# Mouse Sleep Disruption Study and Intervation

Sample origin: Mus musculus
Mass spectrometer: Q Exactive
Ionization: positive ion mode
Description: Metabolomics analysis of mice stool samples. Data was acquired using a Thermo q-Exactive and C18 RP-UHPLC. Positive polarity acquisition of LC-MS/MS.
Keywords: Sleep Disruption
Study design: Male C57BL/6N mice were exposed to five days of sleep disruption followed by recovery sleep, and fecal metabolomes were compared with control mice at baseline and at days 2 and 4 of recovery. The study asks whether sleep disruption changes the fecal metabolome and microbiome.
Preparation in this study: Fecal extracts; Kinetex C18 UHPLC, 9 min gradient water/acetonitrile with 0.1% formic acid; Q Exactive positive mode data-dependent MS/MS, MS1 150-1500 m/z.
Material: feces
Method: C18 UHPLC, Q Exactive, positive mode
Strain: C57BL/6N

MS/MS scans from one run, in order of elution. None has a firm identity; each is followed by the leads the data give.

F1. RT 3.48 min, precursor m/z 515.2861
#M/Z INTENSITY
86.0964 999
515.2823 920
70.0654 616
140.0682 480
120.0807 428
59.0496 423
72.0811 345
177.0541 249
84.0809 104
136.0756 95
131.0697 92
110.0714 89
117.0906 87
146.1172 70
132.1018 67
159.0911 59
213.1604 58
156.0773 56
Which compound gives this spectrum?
Small ions: 86.0964 C5H12N+, 84.0809 C5H10N+, 72.0811 C4H10N+, 70.0654 C4H8N+, 59.0496 C3H7O+.

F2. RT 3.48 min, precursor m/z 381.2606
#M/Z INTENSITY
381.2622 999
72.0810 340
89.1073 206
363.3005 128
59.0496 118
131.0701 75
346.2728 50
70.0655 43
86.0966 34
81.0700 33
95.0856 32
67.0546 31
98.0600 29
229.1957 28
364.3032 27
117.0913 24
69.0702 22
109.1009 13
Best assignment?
Small ions: 89.1073 C4H13N2+, 86.0966 C5H12N+, 72.0810 C4H10N+, 70.0655 C4H8N+, 59.0496 C3H7O+.

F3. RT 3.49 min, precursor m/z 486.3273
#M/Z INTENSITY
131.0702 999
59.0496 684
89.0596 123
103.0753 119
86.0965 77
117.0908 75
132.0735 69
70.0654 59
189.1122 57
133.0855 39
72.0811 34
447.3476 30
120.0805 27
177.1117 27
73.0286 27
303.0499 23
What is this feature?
Tentative formulas, best first: C22H48NO10+ 0.36. Small ions: 89.0596 C4H9O2+, 86.0965 C5H12N+, 70.0654 C4H8N+, 59.0496 C3H7O+.

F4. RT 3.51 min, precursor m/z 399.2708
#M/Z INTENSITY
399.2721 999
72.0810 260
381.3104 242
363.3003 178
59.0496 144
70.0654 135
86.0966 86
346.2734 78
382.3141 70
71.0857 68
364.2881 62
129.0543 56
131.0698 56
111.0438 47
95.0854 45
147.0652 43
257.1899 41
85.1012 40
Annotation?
Small ions: 86.0966 C5H12N+, 72.0810 C4H10N+, 71.0857 C5H11+, 70.0654 C4H8N+, 59.0496 C3H7O+.

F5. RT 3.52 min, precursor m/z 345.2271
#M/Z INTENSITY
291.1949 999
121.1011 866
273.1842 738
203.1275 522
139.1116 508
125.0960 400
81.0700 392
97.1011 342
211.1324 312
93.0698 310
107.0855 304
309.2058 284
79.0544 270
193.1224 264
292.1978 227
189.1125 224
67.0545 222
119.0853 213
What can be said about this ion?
Losses from the precursor: 2 H2O to 309.2058, 3 H2O to 291.1949. Small ions: 121.1011 C9H13+, 107.0855 C8H11+, 97.1011 C7H13+, 93.0698 C7H9+, 81.0700 C6H9+.

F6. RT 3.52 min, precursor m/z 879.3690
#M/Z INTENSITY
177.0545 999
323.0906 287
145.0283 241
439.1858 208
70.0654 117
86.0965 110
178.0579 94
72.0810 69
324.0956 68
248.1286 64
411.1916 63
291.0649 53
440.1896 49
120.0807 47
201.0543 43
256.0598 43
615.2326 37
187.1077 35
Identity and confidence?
Small ions: 86.0965 C5H12N+, 72.0810 C4H10N+, 70.0654 C4H8N+.

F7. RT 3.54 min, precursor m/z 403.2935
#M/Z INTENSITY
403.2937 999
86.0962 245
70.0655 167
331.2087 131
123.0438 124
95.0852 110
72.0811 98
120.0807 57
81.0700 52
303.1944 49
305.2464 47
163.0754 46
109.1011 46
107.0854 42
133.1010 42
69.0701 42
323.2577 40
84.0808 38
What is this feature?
Ion C22H40N2NaO3+, likely [M+Na]+ of C22H40N2O3; structure open. This ion alone may not settle the call.

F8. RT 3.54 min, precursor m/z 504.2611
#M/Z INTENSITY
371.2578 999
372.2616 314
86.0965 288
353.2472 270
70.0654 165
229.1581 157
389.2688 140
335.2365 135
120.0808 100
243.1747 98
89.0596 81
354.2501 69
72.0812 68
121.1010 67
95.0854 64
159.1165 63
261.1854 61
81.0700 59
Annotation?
Composition C24H42NO8S+; not identified further.

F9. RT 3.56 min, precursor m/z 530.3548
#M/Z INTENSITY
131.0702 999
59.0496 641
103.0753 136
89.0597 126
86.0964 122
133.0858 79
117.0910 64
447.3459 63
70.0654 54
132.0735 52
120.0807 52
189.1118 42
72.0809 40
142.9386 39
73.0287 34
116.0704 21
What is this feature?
Tentative composition C24H52NO11+.

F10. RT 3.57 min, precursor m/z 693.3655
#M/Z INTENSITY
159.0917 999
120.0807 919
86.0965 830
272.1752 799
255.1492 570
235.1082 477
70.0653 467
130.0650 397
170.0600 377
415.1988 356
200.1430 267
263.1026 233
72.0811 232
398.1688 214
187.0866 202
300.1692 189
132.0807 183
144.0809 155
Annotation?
Small ions: 159.0917 C10H11N2+, 130.0650 C9H8N+, 86.0965 C5H12N+, 72.0811 C4H10N+, 70.0653 C4H8N+.

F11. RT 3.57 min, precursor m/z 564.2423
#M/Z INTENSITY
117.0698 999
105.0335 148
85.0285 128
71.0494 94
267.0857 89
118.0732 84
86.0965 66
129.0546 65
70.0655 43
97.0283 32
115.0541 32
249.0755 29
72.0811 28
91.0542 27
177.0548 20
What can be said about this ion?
[M+NH4]+ of C28H34O11; a weak lead is CC1OC(OCC2OC(OCC=Cc3ccccc3)C(O)C(O)C2OC(=O)c2ccccc2)C(O)C(O)C1O or something close to it. Likely class: Fatty Acyls.
Chance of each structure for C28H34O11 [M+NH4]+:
- CC1OC(OCC2OC(OCC=Cc3ccccc3)C(O)C(O)C2OC(=O)c2ccccc2)C(O)C(O)C1O, p=0.24
- something else, p=0.76

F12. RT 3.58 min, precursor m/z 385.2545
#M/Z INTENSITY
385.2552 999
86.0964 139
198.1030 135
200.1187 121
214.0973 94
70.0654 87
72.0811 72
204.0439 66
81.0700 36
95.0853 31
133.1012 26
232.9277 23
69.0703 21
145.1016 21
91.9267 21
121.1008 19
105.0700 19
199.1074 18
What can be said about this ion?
Small ions: 95.0853 C7H11+, 86.0964 C5H12N+, 81.0700 C6H9+, 72.0811 C4H10N+, 70.0654 C4H8N+.

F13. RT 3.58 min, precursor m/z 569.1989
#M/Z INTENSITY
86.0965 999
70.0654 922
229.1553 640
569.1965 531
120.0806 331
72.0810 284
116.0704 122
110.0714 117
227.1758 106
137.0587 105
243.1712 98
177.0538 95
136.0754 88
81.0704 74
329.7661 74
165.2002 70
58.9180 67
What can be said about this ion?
Small ions: 116.0704 C5H10NO2+, 86.0965 C5H12N+, 81.0704 C6H9+, 72.0810 C4H10N+, 70.0654 C4H8N+.

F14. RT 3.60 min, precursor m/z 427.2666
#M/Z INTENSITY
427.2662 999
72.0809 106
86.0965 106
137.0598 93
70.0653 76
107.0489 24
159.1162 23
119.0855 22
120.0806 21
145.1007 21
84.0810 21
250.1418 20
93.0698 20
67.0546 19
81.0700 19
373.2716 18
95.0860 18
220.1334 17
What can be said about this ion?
Small ions: 159.1162 C12H15+, 119.0855 C9H11+, 86.0965 C5H12N+, 72.0809 C4H10N+, 70.0653 C4H8N+.

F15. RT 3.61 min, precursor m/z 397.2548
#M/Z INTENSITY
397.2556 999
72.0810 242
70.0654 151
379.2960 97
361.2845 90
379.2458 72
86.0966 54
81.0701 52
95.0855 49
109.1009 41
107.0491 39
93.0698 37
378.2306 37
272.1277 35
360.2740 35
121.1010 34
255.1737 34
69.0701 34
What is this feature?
Losses from the precursor: H2O to 379.2458. Small ions: 95.0855 C7H11+, 86.0966 C5H12N+, 81.0701 C6H9+, 72.0810 C4H10N+, 70.0654 C4H8N+.
